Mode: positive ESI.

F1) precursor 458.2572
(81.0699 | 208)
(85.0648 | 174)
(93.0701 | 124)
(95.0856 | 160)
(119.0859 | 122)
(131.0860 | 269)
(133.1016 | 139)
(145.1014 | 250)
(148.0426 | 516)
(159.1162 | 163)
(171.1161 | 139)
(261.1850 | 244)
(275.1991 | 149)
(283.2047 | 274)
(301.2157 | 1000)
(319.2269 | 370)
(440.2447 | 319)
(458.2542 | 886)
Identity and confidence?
Fragments with one fitting formula: 145.1014 C11H13+, 133.1016 C10H13+, 131.0860 C10H11+, 119.0859 C9H11+, 95.0856 C7H11+, 93.0701 C7H9+, 85.0648 C5H9O+, 81.0699 C6H9+. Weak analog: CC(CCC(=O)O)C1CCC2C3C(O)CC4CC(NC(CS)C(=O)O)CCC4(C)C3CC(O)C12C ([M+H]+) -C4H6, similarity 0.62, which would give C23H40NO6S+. tR 9.2 min. Collision energy 32.

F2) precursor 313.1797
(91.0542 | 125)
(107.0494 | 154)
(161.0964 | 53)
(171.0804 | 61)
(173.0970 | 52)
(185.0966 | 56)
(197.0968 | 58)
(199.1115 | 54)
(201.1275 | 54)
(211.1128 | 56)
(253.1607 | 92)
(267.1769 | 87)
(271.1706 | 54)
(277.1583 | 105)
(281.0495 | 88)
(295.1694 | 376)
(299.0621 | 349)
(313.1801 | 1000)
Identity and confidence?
Mass differences fit H2O to 295.1694, 2 H2O to 277.1583. Fragments with one fitting formula: 107.0494 C7H7O+, 91.0542 C7H7+. Possible markers: 91.0542 (benzyl or tropylium). tR 9.2 min. Collision energy 32.

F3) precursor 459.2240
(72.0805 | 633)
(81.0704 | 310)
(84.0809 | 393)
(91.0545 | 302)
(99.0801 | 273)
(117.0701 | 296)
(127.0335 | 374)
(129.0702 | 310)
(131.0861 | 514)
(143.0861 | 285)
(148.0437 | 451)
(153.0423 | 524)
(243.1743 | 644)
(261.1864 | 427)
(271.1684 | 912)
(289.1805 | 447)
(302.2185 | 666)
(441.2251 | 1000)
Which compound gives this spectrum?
Fragments with one fitting formula: 143.0861 C11H11+, 131.0861 C10H11+, 129.0702 C10H9+, 117.0701 C9H9+, 91.0545 C7H7+, 84.0809 C5H10N+, 81.0704 C6H9+, 72.0805 C4H10N+. Possible markers: 91.0545 (benzyl or tropylium), 84.0809 (lysine or pipecolate immonium). tR 9.2 min. Collision energy 32.

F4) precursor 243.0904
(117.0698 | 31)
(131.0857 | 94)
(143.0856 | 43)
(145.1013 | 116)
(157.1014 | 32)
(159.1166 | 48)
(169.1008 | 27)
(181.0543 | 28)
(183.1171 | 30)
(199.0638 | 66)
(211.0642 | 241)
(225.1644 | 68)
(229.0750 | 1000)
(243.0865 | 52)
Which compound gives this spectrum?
Reads as metal adduct ion. A better scan would help confirm this. tR 9.2 min. Collision energy 32.

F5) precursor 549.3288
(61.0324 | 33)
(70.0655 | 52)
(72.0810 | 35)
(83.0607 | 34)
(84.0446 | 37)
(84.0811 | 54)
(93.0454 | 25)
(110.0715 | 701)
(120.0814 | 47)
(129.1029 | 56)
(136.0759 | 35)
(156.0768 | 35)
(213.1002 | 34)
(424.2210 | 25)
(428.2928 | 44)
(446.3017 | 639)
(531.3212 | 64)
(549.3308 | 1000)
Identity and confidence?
Fragments with one fitting formula: 156.0768 C6H10N3O2+, 136.0759 C8H10NO+, 129.1029 C6H13N2O+, 120.0814 C8H10N+, 110.0715 C5H8N3+, 84.0811 C5H10N+, 84.0446 C4H6NO+, 70.0655 C4H8N+. Possible markers: 110.0715 (histidine immonium). tR 9.2 min. Collision energy 32.

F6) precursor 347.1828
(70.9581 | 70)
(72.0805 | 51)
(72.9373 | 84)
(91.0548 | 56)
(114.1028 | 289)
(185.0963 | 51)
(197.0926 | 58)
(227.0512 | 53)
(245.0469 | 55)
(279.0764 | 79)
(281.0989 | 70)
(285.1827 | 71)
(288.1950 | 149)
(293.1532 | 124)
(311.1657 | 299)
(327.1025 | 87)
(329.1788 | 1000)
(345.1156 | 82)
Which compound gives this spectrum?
Fragments with one fitting formula: 114.1028 C5H12N3+, 91.0548 C7H7+, 72.0805 C4H10N+. tR 9.3 min. Collision energy 32.

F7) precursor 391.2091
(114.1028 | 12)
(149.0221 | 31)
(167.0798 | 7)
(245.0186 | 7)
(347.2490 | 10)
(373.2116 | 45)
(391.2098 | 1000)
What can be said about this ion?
The ion is C20H32NaO6+. A better scan would help confirm this. tR 9.3 min. Collision energy 32.

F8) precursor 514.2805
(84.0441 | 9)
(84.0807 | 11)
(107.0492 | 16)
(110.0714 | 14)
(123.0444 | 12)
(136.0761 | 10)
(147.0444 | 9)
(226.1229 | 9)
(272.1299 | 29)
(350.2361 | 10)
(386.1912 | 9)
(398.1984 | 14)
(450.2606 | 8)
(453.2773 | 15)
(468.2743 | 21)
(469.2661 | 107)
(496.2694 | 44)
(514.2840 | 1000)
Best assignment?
Mass differences fit H2O to 496.2694, CH2O2 to 468.2743. Fragments with one fitting formula: 136.0761 C8H10NO+, 123.0444 C7H7O2+, 110.0714 C5H8N3+, 107.0492 C7H7O+, 84.0807 C5H10N+, 84.0441 C4H6NO+. tR 9.3 min. Collision energy 32.

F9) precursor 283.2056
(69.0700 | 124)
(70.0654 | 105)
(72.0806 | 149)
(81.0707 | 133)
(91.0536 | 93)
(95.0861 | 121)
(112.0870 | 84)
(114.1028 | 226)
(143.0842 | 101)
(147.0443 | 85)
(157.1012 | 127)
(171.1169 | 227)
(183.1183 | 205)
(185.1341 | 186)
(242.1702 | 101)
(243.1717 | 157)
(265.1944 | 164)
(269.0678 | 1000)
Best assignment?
Fragments with one fitting formula: 171.1169 C13H15+, 157.1012 C12H13+, 95.0861 C7H11+, 72.0806 C4H10N+, 70.0654 C4H8N+, 69.0700 C5H9+. The spectrum may be mixed. tR 9.3 min. Collision energy 32.

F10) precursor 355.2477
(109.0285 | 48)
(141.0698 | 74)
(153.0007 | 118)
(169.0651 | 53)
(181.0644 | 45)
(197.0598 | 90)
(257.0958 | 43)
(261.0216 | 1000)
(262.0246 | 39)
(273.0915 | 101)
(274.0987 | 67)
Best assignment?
The ion is C20H35O5+. A better scan would help confirm this. Much of the strong signal is not assigned to this ion. The spectrum may be mixed. tR 9.3 min. Collision energy 32.

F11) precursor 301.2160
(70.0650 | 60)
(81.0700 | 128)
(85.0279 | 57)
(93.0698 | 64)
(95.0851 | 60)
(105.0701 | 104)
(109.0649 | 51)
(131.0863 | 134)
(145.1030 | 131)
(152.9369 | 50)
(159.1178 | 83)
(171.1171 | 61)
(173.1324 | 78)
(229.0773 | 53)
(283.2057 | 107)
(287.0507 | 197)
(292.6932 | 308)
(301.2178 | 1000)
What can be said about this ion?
Mass differences fit H2O to 283.2057. Fragments with one fitting formula: 173.1324 C13H17+, 171.1171 C13H15+, 109.0649 C7H9O+, 105.0701 C8H9+, 95.0851 C7H11+, 93.0698 C7H9+, 85.0279 C4H5O2+, 81.0700 C6H9+, 70.0650 C4H8N+. Possible markers: 70.0650 (proline immonium). The spectrum may be mixed. tR 9.3 min. Collision energy 32.

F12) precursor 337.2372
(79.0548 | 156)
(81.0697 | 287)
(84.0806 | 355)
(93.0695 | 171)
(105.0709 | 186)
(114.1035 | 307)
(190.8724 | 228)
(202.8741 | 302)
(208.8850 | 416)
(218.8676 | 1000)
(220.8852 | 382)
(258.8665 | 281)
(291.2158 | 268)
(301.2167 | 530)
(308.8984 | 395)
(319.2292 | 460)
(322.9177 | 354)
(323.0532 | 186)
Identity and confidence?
Mass differences fit 2 H2O to 301.2167. Fragments with one fitting formula: 93.0695 C7H9+, 84.0806 C5H10N+, 81.0697 C6H9+, 79.0548 C6H7+. Possible markers: 84.0806 (lysine or pipecolate immonium). The spectrum may be mixed. tR 9.3 min. Collision energy 32.

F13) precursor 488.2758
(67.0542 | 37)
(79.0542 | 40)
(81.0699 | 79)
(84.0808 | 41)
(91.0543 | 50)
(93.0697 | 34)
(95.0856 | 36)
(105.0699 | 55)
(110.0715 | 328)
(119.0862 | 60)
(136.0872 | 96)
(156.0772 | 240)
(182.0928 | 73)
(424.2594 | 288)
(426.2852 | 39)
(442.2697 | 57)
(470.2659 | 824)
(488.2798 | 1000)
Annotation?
Mass differences fit H2O to 470.2659, CH2O2 + H2O to 424.2594. Candidate ion formulas, none certain: C26H38N3O6+ (score 0.90, explains 97%). The first would be C26H37N3O6 as [M+H]+. If C26H38N3O6+: fragment formulas: 470.2659 C26H36N3O5+, 442.2697 C25H36N3O4+, 424.2594 C25H34N3O3+, 182.0928 C8H12N3O2+, 156.0772 C6H10N3O2+, 136.0872 C7H10N3+, 119.0862 C9H11+, 110.0715 C5H8N3+, 105.0699 C8H9+, 95.0856 C7H11+, 93.0697 C7H9+, 91.0543 C7H7+, 84.0808 C5H10N+, 81.0699 C6H9+, 79.0542 C6H7+, 67.0542 C5H7+. tR 9.3 min. Collision energy 32.

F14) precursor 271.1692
(81.0702 | 40) <C6H9+>
(93.0701 | 38) <C7H9+>
(95.0855 | 42) <C7H11+>
(117.0700 | 54) <C9H9+>
(119.0856 | 55) <C9H11+>
(129.0701 | 42) <C10H9+>
(131.0859 | 69) <C10H11+>
(143.0859 | 56) <C11H11+>
(145.1011 | 75) <C11H13+>
(155.0859 | 46) <C12H11+>
(157.1013 | 51) <C12H13+>
(169.1012 | 106) <C13H13+>
(171.1162 | 46) <C13H15+>
(183.1172 | 89) <C14H15+ (C4H8O2 lost)>
(225.1643 | 254) <C17H21+ (CH2O2 lost)>
(243.1764 | 60)
(253.1574 | 121)
(271.1687 | 1000) <precursor>
What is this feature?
The ion is C18H23O2+. A better scan would help confirm this. tR 9.3 min. Collision energy 32.

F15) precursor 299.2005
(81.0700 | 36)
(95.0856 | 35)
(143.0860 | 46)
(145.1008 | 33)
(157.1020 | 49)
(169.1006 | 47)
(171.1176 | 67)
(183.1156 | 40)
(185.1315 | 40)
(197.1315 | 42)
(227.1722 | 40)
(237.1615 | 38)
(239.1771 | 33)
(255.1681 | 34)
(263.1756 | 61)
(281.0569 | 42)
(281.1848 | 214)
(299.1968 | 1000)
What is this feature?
Fragments with one fitting formula: 171.1176 C13H15+, 145.1008 C11H13+, 143.0860 C11H11+, 95.0856 C7H11+, 81.0700 C6H9+. tR 9.3 min. Collision energy 32.

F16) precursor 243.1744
(95.0857 | 53) <C7H11+>
(117.0702 | 66) <C9H9+>
(129.0699 | 53) <C10H9+>
(131.0857 | 99) <C10H11+>
(133.1014 | 44) <C10H13+>
(143.0855 | 68) <C11H11+>
(145.1013 | 82) <C11H13+ (C6H10O lost)>
(157.1018 | 49) <C12H13+ (C5H10O lost)>
(159.1175 | 97) <C12H15+ (C5H8O lost)>
(169.1015 | 116) <C13H13+ (C4H10O lost)>
(183.1169 | 129) <C14H15+ (C3H8O lost)>
(185.1323 | 87) <C14H17+ (C3H6O lost)>
(197.1323 | 50) <C15H17+ (C2H6O lost)>
(199.1480 | 82) <C15H19+ (C2H4O lost)>
(211.0642 | 157)
(225.1644 | 371) <C17H21+ (H2O lost)>
(229.0750 | 638)
(243.1758 | 1000) <precursor>
Best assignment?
The ion is C17H23O+. The spectrum may be mixed. tR 9.3 min. Collision energy 32.

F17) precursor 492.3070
(72.0811 | 12)
(83.0600 | 25) <C4H7N2+>
(84.0804 | 22) <C5H10N+>
(93.0444 | 16) <C5H5N2+>
(95.0603 | 44) <C5H7N2+>
(110.0714 | 370) <C5H8N3+>
(112.0868 | 25) <C5H10N3+>
(112.1120 | 25) <C7H14N+>
(114.1023 | 28) <C5H12N3+>
(156.0762 | 115) <C6H10N3O2+>
(289.2017 | 14)
(389.2885 | 17)
(428.2970 | 22)
(446.3011 | 230) <C25H40N3O4+ (CH2O2 lost)>
(446.4315 | 19)
(448.3275 | 51)
(474.2872 | 22)
(492.3061 | 1000) <precursor>
Identity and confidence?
Likely formula C26H41N3O6 ([M+H]+, ion C26H42N3O6+). Class: Carboxylic acids and derivatives. tR 9.3 min. Collision energy 32.
Ranked candidates for C26H41N3O6 [M+H]+: CCCCCC(O)C=CC1C(O)CC(=O)C1CCCCCCC(=O)NC(Cc1cnc[nH]1)C(=O)O (in silico), p=13% | CCCCCC(O)C=CC1C2CC(OO2)C1CCCCCCC(=O)NC(Cc1cnc[nH]1)C(=O)O (in silico), p=3% | none of these, p=84%

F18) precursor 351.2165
(81.0700 | 353) <C6H9+>
(85.0647 | 223) <C5H9O+>
(93.0705 | 206) <C7H9+>
(95.0858 | 448) <C7H11+>
(99.0801 | 198) <C6H11O+>
(131.0863 | 264) <C10H11+>
(143.0858 | 184) <C11H11+>
(145.1020 | 253) <C11H13+>
(171.1167 | 207) <C13H15+>
(213.1267 | 191)
(225.1637 | 297) <C17H21+>
(243.1749 | 183) <C17H23O+>
(261.1854 | 200) <C17H25O2+ (C3H6O3 lost)>
(279.1750 | 386) <C20H23O+ (H8O4 lost)>
(297.1855 | 1000) <C20H25O2+ (3 H2O lost)>
(315.1959 | 925) <C20H27O3+ (2 H2O lost)>
(333.2077 | 476)
(351.2187 | 190) <precursor>
Annotation?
Likely formula C20H30O5 ([M+H]+, ion C20H31O5+). tR 9.3 min. Collision energy 32.

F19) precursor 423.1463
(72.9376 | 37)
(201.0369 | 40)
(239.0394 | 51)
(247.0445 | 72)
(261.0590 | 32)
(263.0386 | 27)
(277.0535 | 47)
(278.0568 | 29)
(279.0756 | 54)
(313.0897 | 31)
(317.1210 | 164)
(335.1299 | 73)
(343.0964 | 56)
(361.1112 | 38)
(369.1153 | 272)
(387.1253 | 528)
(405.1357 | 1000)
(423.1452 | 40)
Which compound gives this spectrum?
Mass differences fit H2O to 405.1357, 2 H2O to 387.1253, 3 H2O to 369.1153. tR 9.4 min. Collision energy 32.

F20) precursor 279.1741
(169.1007 | 31) <C13H13+>
(181.1014 | 44) <C14H13+ (C6H10O lost)>
(183.1169 | 26) <C14H15+ (C6H8O lost)>
(195.1171 | 64) <C15H15+ (C5H8O lost)>
(197.0955 | 23) <C14H13O+ (C6H10 lost)>
(197.1327 | 61) <C15H17+ (C5H6O lost)>
(205.1002 | 25)
(209.1332 | 30) <C16H17+ (C4H6O lost)>
(219.1171 | 34) <C17H15+ (C3H8O lost)>
(221.1343 | 32)
(223.1092 | 73)
(233.1336 | 22) <C18H17+ (C2H6O lost)>
(235.1493 | 56) <C18H19+ (C2H4O lost)>
(237.1162 | 31)
(237.1739 | 34)
(251.1848 | 46)
(261.1635 | 127) <C20H21+ (H2O lost)>
(279.1742 | 1000) <precursor>
Best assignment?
A weak lead: FA 20:8, C20H24O2, [M+H-H2O]+. tR 9.4 min. Collision energy 32.

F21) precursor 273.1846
(95.0856 | 67) <C7H11+>
(105.0704 | 43) <C8H9+>
(117.0700 | 45) <C9H9+>
(129.0701 | 136) <C10H9+>
(131.0856 | 98) <C10H11+>
(143.0854 | 62) <C11H11+>
(145.1014 | 126) <C11H13+>
(155.0857 | 144) <C12H11+>
(157.1011 | 44) <C12H13+>
(169.1009 | 55) <C13H13+>
(171.1165 | 113) <C13H15+>
(181.1012 | 68)
(199.1126 | 44) <C14H15O+ (C4H10O lost)>
(211.1481 | 66) <C16H19+ (C2H6O2 lost)>
(229.1596 | 56) <C16H21O+ (C2H4O lost)>
(237.1660 | 64)
(255.1764 | 224)
(273.1852 | 1000) <precursor>
Identity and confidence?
The ion is C18H25O2+. tR 9.4 min. Collision energy 32.

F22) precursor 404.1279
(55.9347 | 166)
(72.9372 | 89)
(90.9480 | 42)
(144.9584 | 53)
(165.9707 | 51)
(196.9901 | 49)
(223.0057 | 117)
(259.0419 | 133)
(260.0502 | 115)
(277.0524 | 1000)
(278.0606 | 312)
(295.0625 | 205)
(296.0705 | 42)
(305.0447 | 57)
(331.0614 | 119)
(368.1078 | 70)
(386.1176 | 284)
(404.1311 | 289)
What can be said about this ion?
Probably not a sample metabolite as such: iron adduct ion, FeC17H31NO4Cl+. tR 9.4 min. Collision energy 32.

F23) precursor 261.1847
(81.0701 | 74) <C6H9+>
(91.0544 | 65) <C7H7+>
(93.0698 | 62) <C7H9+>
(95.0856 | 114) <C7H11+>
(105.0698 | 92) <C8H9+>
(119.0854 | 129) <C9H11+>
(131.0858 | 94) <C10H11+>
(133.1012 | 118) <C10H13+>
(145.1010 | 84) <C11H13+>
(147.1167 | 80) <C11H15+>
(159.1168 | 93) <C12H15+>
(169.1012 | 57)
(185.1327 | 57) <C14H17+ (C3H8O2 lost)>
(201.1637 | 121) <C15H21+ (C2H4O2 lost)>
(225.1638 | 107) <C17H21+ (2 H2O lost)>
(243.1765 | 160)
(247.0462 | 94)
(261.1866 | 1000) <precursor>
What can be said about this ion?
The ion is C17H25O2+. tR 9.4 min. Collision energy 32.

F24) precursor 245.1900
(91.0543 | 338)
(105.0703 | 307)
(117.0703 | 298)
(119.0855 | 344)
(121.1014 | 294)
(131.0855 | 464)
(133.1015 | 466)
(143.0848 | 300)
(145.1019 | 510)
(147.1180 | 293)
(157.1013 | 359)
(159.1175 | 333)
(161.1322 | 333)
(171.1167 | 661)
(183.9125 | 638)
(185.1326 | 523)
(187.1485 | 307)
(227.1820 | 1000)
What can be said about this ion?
Fragments with one fitting formula: 171.1167 C13H15+, 161.1322 C12H17+, 159.1175 C12H15+, 157.1013 C12H13+, 145.1019 C11H13+, 133.1015 C10H13+, 131.0855 C10H11+, 121.1014 C9H13+, 119.0855 C9H11+, 117.0703 C9H9+, 105.0703 C8H9+, 91.0543 C7H7+. Possible markers: 91.0543 (benzyl or tropylium). tR 9.4 min. Collision energy 32.

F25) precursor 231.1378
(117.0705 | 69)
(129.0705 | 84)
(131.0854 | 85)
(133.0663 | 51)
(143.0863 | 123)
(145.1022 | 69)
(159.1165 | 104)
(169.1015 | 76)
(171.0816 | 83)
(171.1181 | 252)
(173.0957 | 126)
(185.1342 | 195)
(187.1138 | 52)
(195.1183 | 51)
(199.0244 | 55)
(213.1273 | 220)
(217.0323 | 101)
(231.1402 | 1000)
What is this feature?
Mass differences fit H2O to 213.1273. Fragments with one fitting formula: 169.1015 C13H13+, 159.1165 C12H15+, 143.0863 C11H11+, 131.0854 C10H11+, 129.0705 C10H9+, 117.0705 C9H9+. tR 9.4 min. Collision energy 32.

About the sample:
Organism: Homo sapiens
Mass spectrometer: Thermo Q Exactive HF-X Orbitrap
Material: seminal plasma
Clinical group: low semen quality
Birth outcome: Live birth
This injection: seminal quality: LSQ
Dataset: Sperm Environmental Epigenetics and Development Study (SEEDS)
